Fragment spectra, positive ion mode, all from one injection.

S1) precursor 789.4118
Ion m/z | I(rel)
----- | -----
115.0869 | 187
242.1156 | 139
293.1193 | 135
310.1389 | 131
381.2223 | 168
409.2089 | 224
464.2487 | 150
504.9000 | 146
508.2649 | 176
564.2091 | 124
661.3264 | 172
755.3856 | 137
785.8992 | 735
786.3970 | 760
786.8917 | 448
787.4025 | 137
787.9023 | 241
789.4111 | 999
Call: By mass alone: 115.0869 C5H11N2O+. No confident formula. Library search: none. RT 228 s.

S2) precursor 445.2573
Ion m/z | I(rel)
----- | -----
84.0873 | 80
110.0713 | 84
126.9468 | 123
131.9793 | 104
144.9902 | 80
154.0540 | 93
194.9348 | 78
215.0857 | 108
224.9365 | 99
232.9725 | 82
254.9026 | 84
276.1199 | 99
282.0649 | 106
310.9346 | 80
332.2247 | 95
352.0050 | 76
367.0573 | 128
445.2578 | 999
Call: Ion formula probably C24H38NaO6+. This ion alone may not settle the call. RT 240 s.

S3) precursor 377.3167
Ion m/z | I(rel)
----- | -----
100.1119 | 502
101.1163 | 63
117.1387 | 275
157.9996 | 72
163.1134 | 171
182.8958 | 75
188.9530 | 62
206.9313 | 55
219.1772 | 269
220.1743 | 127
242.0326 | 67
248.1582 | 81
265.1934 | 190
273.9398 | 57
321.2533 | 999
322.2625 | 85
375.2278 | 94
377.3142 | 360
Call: Composition C23H41N2O2+; not identified further. A better scan would help confirm this. RT 244 s.
Possible structures for C23H40N2O2 [M+H]+ (probability): CC(C)(C)c1cc(CCC(=O)NCCCCCCN)cc(C(C)(C)C)c1O (0.17) | CCCCCC(N)NC(=O)CCc1cc(C(C)(C)C)c(O)c(C(C)(C)C)c1 (0.03) | none of these (0.80)
Assigned peaks: 377.3142: C23H41N2O2+ (precursor) | 321.2533: C19H33N2O2+ (C4H8 lost) | 117.1387: C6H17N2+ | 100.1119: C6H14N+

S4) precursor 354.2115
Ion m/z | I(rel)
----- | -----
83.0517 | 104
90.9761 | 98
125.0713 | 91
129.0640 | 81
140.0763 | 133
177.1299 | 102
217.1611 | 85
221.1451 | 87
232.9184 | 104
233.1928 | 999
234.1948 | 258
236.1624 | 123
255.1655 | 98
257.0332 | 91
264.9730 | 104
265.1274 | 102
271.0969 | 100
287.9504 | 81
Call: Ion formula probably C19H32NO3S+. A better scan would help confirm this. RT 246 s.
Assigned peaks: 233.1928: C13H29OS+ | 217.1611: C12H25OS+ | 177.1299: C9H21OS+

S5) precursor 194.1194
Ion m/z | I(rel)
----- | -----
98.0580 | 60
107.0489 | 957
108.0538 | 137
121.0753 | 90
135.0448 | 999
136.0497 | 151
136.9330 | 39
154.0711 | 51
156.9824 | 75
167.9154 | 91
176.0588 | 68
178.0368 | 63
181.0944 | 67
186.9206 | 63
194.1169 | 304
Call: Losses from the precursor: C3H9N to 135.0448. No confident formula. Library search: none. RT 260 s.

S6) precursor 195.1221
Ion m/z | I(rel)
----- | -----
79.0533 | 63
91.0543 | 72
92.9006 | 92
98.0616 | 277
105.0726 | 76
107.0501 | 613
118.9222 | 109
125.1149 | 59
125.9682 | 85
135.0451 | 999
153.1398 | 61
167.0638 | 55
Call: By mass alone: 91.0543 C7H7+. No confident formula. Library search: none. RT 261 s.

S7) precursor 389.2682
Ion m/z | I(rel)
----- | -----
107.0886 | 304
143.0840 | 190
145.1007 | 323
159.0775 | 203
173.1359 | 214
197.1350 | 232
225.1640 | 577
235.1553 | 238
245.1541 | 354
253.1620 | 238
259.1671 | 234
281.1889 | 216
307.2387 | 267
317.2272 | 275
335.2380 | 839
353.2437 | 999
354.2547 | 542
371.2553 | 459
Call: Likely formula C24H36O4 ([M+H]+, ion C24H37O4+). RT 264 s.

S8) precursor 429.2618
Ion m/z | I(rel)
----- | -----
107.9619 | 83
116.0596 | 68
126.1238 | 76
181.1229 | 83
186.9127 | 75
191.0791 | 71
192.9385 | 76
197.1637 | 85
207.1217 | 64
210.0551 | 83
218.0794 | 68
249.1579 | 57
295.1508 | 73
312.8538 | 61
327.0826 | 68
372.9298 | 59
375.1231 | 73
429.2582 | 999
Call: Composition C24H38NaO5+; not identified further. A better scan would help confirm this. RT 264 s.

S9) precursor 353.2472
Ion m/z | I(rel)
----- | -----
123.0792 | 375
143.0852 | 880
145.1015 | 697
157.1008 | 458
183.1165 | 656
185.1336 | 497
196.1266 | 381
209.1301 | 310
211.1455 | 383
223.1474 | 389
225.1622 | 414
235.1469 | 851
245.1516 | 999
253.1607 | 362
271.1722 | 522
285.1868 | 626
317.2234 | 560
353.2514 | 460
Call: Composition C24H33O2+; not identified further. A better scan would help confirm this. RT 265 s.

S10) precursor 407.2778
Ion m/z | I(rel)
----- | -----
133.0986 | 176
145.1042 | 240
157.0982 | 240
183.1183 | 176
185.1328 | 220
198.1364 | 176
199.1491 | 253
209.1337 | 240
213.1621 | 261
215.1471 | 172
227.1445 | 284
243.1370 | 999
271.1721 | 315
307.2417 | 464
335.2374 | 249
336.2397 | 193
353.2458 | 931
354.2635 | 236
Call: Ion formula probably C24H39O5+. Much of the strong signal is not assigned to this ion. RT 266 s.

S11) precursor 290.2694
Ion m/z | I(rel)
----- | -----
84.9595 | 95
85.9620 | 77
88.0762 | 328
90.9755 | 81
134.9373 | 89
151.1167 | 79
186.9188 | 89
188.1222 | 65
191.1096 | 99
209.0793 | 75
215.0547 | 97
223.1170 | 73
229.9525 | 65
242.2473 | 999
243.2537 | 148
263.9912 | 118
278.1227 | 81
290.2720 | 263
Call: Likely formula C16H35NO3 ([M+H]+, ion C16H36NO3+). RT 268 s.
Assigned peaks: 290.2720: C16H36NO3+ (precursor) | 242.2473: C15H32NO+ (CH4O2 lost) | 88.0762: C4H10NO+

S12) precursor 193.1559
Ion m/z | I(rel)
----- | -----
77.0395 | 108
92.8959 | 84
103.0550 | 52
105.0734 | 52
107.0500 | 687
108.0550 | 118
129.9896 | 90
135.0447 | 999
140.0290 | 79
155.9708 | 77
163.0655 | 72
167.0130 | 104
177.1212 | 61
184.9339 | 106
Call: No confident formula. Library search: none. RT 276 s.

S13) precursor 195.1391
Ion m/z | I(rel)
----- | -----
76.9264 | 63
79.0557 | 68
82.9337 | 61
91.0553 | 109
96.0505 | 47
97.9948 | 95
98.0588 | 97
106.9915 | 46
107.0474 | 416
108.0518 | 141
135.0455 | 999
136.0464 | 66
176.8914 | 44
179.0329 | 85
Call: Ion formula probably C12H19O2+. A better scan would help confirm this. Much of the strong signal is not assigned to this ion. RT 280 s.

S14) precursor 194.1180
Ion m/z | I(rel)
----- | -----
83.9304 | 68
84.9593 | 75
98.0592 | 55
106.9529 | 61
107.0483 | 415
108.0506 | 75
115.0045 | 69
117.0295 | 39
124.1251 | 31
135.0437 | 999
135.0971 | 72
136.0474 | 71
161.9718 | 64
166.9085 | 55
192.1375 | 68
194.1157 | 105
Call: Composition C11H16NO2+; not identified further. A better scan would help confirm this. RT 287 s.
Assigned peaks: 194.1157: C11H16NO2+ (precursor) | 135.0437: C8H7O2+ (C3H9N lost) | 107.0483: C7H7O+ (C4H9NO lost) | 98.0592: C5H8NO+ (C6H8O lost)

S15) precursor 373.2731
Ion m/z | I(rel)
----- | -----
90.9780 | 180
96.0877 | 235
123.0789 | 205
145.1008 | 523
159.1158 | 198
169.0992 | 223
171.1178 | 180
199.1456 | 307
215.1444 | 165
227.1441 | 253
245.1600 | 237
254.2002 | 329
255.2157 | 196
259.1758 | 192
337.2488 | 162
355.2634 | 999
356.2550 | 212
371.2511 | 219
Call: Composition C24H37O3+; not identified further. Much of the strong signal is not assigned to this ion. RT 288 s.

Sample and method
Species: Bacteroides fragilis
Mass spectrometer: maXis
Preparation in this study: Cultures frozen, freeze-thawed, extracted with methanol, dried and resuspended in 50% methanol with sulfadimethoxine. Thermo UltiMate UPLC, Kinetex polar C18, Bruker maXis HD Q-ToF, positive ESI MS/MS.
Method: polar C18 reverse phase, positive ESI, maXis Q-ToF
Strain: Bacteroides fragilis 3_1_12
Material: bacterial culture
Extract: methanol
Time: 72 h anaerobic incubation
Medium: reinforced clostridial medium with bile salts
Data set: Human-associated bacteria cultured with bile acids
